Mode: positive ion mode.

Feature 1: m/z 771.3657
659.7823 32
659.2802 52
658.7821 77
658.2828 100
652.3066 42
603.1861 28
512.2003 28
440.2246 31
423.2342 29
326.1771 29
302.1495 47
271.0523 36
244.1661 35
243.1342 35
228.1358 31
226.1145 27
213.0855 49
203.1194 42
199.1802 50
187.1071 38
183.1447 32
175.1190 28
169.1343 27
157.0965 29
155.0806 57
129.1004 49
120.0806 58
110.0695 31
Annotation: By mass alone: 169.1343 C9H17N2O+, 120.0806 C8H10N+. No confident formula. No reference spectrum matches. tR 289 s.

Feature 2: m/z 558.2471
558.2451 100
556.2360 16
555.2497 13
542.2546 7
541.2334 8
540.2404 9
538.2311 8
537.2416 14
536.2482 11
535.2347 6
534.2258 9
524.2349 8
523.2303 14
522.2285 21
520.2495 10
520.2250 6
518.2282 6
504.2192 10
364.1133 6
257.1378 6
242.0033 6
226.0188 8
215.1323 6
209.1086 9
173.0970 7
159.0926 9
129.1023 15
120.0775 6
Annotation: Neutral losses: H2O to 540.2404, 2 H2O to 522.2285, 3 H2O to 504.2192. Formula candidates: C21H40N3O14+, score 0.25. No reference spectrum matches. tR 316 s.

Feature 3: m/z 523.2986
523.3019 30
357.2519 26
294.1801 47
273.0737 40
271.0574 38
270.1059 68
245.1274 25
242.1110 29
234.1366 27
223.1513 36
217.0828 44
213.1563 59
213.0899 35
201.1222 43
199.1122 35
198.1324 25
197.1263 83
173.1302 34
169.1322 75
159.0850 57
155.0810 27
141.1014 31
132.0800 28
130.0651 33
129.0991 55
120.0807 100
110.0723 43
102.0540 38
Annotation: By mass alone: 130.0651 C9H8N+, 120.0807 C8H10N+, 102.0540 C4H8NO2+. No confident formula. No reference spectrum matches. tR 283 s.

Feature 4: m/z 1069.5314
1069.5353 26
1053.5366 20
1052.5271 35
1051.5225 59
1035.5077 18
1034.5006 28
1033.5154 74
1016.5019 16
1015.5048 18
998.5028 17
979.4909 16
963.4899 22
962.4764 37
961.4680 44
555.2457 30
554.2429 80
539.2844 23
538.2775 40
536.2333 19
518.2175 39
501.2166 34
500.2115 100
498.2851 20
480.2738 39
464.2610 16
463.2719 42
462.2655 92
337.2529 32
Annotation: Neutral losses: H2O to 1051.5225, H2O + NH3 to 1034.5006, 2 H2O to 1033.5154, 3 H2O to 1015.5048. No confident formula. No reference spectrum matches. tR 337 s.

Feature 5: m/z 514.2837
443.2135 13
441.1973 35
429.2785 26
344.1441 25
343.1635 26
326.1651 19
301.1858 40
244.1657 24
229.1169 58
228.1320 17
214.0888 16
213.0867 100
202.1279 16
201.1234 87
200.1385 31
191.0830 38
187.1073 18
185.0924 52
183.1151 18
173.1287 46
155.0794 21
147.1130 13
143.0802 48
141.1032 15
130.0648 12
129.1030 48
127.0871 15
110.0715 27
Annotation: By mass alone: 141.1032 C7H13N2O+, 130.0648 C9H8N+, 127.0871 C6H11N2O+. No confident formula. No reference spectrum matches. tR 281 s.

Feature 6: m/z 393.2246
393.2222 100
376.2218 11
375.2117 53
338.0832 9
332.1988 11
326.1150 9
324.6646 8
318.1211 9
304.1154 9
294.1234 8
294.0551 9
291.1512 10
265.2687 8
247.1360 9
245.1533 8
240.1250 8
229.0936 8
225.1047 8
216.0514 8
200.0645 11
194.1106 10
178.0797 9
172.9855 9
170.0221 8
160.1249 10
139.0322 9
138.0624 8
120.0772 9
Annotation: Ion formula probably C20H34NaO6+. A better scan would help confirm this. tR 320 s.

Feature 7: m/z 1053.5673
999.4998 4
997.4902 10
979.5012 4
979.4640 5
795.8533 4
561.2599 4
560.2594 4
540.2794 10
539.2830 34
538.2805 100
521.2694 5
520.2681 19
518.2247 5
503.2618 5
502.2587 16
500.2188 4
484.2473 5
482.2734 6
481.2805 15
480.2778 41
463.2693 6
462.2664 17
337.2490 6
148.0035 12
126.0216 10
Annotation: Main product ions: 979.5012 C48H80N2NaO13S2+, 126.0216 C2H8NO3S+. The ion is C52H90N2NaO14S2+. Much of the strong signal is not assigned to this ion. tR 303 s.

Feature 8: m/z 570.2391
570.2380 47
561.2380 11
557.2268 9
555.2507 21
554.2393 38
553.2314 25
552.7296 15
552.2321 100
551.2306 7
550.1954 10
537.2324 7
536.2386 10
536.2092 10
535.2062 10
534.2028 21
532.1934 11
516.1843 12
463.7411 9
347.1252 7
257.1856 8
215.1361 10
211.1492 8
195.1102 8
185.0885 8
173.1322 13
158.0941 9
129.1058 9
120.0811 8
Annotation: Neutral losses: H2O to 552.2321. Formula candidates: C23H40NO15+, score 0.54. If right, neutral C23H39NO15, [M+H]+. Under C23H40NO15+: peaks explained: 552.2321 C23H38NO14+, 173.1322 C13H17+, 120.0811 C8H10N+. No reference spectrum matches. tR 314 s.

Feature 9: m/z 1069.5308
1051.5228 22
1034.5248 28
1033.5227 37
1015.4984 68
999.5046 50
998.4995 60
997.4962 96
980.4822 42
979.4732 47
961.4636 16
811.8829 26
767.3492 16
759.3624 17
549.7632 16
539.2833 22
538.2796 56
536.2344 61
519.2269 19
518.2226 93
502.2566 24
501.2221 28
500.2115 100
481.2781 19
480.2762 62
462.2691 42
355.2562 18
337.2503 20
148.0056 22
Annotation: Neutral losses: H2O to 1051.5228, 3 H2O to 1015.4984. No confident formula. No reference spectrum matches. tR 302 s.

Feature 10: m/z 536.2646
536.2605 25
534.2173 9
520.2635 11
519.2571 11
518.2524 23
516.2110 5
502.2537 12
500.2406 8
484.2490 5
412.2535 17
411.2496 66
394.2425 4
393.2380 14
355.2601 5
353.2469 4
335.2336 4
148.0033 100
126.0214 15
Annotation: Neutral losses: H2O to 518.2524. Main product ions: 518.2524 C26H41NNaO6S+, 411.2496 C24H36NaO4+, 335.2336 C22H32NaO+, 126.0214 C2H8NO3S+. [M+Na]+ of C26H43NO7S; a weak lead is CC(CCC(=O)NCCS(=O)(=O)O)C1CCC2C3C(O)CC4CC(O)CCC4(C)C3CC(=O)C12C or something close to it. Class: Steroids and steroid derivatives. tR 312 s.

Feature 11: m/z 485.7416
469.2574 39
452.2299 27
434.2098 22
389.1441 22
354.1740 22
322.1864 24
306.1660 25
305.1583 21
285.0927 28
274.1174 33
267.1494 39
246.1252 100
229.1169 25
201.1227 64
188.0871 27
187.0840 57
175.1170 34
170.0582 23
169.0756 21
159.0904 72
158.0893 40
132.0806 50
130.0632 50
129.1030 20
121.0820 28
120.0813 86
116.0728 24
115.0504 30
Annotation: By mass alone: 132.0806 C9H10N+, 120.0813 C8H10N+. No confident formula. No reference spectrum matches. tR 322 s.

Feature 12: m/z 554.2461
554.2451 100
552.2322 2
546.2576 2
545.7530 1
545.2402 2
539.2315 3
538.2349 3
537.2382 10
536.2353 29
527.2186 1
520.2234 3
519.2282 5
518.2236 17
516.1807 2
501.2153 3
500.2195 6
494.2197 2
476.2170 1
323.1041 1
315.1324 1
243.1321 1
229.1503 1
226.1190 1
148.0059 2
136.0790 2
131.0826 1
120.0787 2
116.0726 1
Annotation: Neutral losses: H2O to 536.2353, 2 H2O to 518.2236. No confident formula. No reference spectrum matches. tR 300 s.

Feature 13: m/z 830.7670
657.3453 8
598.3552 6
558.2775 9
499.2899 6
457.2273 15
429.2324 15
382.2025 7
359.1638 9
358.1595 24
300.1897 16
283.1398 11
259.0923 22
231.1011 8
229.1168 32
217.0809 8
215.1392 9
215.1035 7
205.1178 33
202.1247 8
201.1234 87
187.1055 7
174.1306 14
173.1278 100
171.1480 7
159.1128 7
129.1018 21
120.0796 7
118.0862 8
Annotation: By mass alone: 118.0862 C5H12NO2+. No confident formula. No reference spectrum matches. tR 325 s.

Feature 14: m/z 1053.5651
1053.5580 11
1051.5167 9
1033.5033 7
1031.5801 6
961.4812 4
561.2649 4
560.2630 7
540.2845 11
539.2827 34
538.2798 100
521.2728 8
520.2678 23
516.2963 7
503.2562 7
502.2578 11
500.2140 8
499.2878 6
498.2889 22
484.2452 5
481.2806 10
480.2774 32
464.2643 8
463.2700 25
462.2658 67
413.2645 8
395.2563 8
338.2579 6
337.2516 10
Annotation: The ion is C52H90N2NaO14S2+. tR 338 s.

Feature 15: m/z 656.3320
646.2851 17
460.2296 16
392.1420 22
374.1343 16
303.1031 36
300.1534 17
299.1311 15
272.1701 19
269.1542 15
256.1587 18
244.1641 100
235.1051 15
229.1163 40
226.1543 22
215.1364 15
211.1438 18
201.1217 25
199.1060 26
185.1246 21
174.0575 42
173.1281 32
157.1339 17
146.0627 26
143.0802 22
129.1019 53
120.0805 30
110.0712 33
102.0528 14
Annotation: By mass alone: 157.1339 C8H17N2O+, 120.0805 C8H10N+. No confident formula. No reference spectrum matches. tR 293 s.

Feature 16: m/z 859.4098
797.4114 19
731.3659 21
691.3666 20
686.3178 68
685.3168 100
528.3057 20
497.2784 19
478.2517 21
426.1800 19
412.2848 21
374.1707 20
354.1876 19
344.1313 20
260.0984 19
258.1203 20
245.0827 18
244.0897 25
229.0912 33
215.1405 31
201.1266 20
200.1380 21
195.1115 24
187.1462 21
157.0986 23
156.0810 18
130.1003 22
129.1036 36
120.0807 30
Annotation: By mass alone: 156.0810 C11H10N+, 120.0807 C8H10N+. No confident formula. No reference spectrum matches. tR 330 s.

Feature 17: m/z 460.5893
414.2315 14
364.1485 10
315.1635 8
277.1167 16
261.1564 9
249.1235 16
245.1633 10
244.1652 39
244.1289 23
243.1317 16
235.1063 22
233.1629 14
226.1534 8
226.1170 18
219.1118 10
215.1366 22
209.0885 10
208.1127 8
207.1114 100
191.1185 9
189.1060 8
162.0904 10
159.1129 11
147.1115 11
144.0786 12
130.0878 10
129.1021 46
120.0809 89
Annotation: By mass alone: 147.1115 C6H15N2O2+, 120.0809 C8H10N+. No confident formula. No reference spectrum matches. tR 280 s.

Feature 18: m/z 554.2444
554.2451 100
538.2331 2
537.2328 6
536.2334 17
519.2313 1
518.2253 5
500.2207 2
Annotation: Neutral losses: H2O to 536.2334, 2 H2O to 518.2253. No confident formula. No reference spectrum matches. tR 338 s.

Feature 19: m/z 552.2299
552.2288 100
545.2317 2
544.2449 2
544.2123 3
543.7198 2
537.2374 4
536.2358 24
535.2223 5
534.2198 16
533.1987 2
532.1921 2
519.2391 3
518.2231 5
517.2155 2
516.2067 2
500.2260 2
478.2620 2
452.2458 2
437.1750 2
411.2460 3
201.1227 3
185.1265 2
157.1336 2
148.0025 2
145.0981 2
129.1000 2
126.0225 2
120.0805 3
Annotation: Neutral losses: H2O to 534.2198. By mass alone: 120.0805 C8H10N+. No confident formula. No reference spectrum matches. tR 313 s.

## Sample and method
Species: Mus musculus
Instrument: maXis
Preparation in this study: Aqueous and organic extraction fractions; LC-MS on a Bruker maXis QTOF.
Extract: aqueous
Dataset: Mouse dataset
